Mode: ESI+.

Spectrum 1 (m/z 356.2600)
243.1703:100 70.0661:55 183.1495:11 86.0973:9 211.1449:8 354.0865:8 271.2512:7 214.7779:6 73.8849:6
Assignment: Small ions: 86.0973 C5H12N+, 70.0661 C4H8N+. No formula scored well. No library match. RT = 23.8 min

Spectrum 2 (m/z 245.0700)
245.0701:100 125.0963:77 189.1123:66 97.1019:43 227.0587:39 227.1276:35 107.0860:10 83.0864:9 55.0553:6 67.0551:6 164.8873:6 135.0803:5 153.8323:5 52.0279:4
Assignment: Small ions: 107.0860 C8H11+, 97.1019 C7H13+, 83.0864 C6H11+, 67.0551 C5H7+. No formula scored well. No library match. RT = 24.5 min

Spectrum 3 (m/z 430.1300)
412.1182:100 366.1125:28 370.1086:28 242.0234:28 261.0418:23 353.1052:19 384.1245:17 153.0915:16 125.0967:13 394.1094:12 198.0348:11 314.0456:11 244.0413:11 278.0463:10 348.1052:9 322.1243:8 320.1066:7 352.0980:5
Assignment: Precursor loses 2 H2O to 394.1094, CH2O2 to 384.1245, C2H4O2 to 370.1086. Small ions: 125.0967 C8H13O+. Formula candidates: C17H24N3O8S+ (score 0.29, explains 89%). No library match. RT = 24.5 min

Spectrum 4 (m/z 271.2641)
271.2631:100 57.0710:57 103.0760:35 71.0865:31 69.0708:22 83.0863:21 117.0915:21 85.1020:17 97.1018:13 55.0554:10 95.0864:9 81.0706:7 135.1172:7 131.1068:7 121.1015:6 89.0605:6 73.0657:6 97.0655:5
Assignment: Small ions: 117.0915 C6H13O2+, 103.0760 C5H11O2+, 97.1018 C7H13+, 89.0605 C4H9O2+, 85.1020 C6H13+, 83.0863 C6H11+, 73.0657 C4H9O+, 71.0865 C5H11+, 69.0708 C5H9+. No formula scored well. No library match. RT = 25.3 min

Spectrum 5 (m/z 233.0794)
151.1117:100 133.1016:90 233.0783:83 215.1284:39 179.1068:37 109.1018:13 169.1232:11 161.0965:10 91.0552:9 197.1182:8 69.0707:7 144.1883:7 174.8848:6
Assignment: Small ions: 133.1016 C10H13+, 109.1018 C8H13+, 91.0552 C7H7+, 69.0707 C5H9+. No formula scored well. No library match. RT = 25.4 min

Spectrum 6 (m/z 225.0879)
147.0554:100[C8H7N2O+ (C2H6O3 lost)] 164.0577:32 57.0709:17[C4H9+] 179.0815:17 71.0864:17 119.0602:8[C7H7N2+] 162.0549:8 175.0507:7[C9H7N2O2+ (CH6O2 lost)] 118.0290:7[C7H4NO+] 161.0715:6[C9H9N2O+ (CH2O2 + H2O lost)] 85.1022:5 133.0759:4 111.0411:4 110.1060:4 87.8656:4 209.0626:4 63.0610:3
Assignment: Best ion formula, uncertain: C10H13N2O4+. The call may need more than this one scan. RT = 26.4 min.
Candidates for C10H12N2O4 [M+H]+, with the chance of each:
- 3-[5-(2-carboxyethyl)pyrazin-2-yl]propanoic acid, O=C(O)CCc1cnc(CCC(=O)O)cn1: 0.30
- not listed: 0.70

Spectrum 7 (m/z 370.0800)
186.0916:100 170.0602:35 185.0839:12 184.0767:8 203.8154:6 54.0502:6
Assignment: No formula scored well. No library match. RT = 26.5 min

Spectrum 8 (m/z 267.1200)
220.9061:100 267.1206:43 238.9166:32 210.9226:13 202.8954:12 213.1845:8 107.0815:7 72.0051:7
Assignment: Composition C12H20NaO5+; not identified further. This ion alone may not settle the call. Much of the strong signal is not assigned to this ion. RT = 27.0 min

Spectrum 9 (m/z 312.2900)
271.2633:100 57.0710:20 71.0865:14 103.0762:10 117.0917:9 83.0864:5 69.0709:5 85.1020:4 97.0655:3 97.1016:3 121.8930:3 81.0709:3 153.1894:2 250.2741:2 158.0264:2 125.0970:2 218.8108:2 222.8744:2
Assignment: Best ion formula, uncertain: C19H38NO2+. RT = 27.1 min

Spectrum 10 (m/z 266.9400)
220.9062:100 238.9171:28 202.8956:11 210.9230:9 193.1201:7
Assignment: Reads as inorganic or metal-containing ion. RT = 28.0 min

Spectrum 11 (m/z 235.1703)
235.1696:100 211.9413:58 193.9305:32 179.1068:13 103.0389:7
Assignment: Best ion formula, uncertain: C15H23O2+. RT = 28.6 min

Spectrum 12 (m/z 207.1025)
179.1066:100 207.1019:97[C12H15O3+ precursor] 119.0858:71[C9H11+ (C3H4O3 lost)] 133.1015:59[C10H13+ (C2H2O3 lost)] 163.1124:30[C11H15O+ (CO2 lost)] 161.0966:27[C11H13O+ (CH2O2 lost)] 121.1018:13[C9H13+ (C3H2O3 lost)] 135.1174:10[C10H15+ (C2O3 lost)] 165.1131:9 167.1316:7 105.0698:6[C8H9+] 81.0791:6
Assignment: Composition C12H15O3+; not identified further. RT = 29.7 min

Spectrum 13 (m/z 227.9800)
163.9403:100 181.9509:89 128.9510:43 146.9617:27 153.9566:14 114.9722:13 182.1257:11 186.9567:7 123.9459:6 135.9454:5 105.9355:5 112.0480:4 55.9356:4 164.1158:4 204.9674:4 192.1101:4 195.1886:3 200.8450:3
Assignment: Reads as inorganic or metal-containing ion. RT = 29.9 min

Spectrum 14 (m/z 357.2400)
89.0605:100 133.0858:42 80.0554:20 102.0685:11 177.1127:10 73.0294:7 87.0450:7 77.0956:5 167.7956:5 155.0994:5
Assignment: Small ions: 89.0605 C4H9O2+, 87.0450 C4H7O2+, 73.0294 C3H5O2+. No formula scored well. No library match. RT = 30.5 min

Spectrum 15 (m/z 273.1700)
129.0551:100[C6H9O3+] 147.0653:70[C6H11O4+] 183.1019:69[C10H15O3+ (C4H10O2 lost)] 55.0553:67[C4H7+] 111.0446:66[C6H7O2+] 201.1127:27[C10H17O4+ (C4H8O lost)] 101.0604:15[C5H9O2+] 273.1713:9[C14H25O5+ precursor] 260.8308:7 102.9041:6 57.0707:6[C4H9+] 101.0816:6
Assignment: Best ion formula, uncertain: C14H25O5+. This ion alone may not settle the call. RT = 30.6 min

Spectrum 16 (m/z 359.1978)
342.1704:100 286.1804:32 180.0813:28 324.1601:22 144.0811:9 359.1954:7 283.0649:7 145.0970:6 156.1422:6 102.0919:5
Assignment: Likely formula C20H26N2O4 ([M+H]+, ion C20H27N2O4+). RT = 30.6 min

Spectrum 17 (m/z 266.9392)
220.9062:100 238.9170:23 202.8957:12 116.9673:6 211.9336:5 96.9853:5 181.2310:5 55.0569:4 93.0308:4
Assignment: Reads as inorganic or metal-containing ion. RT = 30.8 min

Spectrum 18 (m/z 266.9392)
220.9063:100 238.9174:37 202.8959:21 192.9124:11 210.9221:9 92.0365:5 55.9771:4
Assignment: Reads as inorganic or metal-containing ion. RT = 32.4 min

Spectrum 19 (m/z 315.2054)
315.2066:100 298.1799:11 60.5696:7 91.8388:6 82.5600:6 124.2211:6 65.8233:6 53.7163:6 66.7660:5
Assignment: Composition C17H28N2NaO2+; not identified further. This ion alone may not settle the call. RT = 33.2 min

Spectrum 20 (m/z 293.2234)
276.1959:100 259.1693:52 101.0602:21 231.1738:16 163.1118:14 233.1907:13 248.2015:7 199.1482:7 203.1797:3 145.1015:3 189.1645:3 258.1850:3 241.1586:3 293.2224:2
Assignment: Best ion formula, uncertain: C17H29N2O2+. This ion alone may not settle the call. RT = 33.3 min

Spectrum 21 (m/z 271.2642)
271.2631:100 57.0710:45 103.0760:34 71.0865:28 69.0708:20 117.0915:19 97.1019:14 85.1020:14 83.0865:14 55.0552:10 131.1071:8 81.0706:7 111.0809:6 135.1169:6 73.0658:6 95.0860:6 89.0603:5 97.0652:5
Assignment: Small ions: 117.0915 C6H13O2+, 103.0760 C5H11O2+, 97.1019 C7H13+, 89.0603 C4H9O2+, 85.1020 C6H13+, 83.0865 C6H11+, 73.0658 C4H9O+, 71.0865 C5H11+, 69.0708 C5H9+. No formula scored well. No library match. RT = 33.3 min

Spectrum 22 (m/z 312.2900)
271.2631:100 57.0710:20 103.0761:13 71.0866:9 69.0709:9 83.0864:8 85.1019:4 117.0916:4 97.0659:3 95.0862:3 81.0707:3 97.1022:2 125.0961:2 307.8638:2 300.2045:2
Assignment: Best ion formula, uncertain: C19H38NO2+. RT = 33.7 min

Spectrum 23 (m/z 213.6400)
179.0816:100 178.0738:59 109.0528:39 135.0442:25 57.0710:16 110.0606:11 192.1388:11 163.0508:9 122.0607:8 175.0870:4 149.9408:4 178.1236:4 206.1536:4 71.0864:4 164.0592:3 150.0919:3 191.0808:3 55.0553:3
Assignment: No formula scored well. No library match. RT = 34.3 min

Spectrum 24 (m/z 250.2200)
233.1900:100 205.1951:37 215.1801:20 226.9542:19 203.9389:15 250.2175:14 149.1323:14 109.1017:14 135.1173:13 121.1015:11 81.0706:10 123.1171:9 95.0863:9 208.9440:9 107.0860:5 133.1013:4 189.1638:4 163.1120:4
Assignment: No formula scored well. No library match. RT = 34.6 min

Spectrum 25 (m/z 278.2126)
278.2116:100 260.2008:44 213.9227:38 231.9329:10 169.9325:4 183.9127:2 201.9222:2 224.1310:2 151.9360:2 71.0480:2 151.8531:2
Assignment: Best ion formula, uncertain: C17H28NO2+. RT = 35.0 min

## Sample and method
Species: Streptomyces coelicolor
Acquired on: Diones UltiMate 3000
Preparation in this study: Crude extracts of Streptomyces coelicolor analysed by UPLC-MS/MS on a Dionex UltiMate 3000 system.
Project: Streptomyces data August 2019
MassIVE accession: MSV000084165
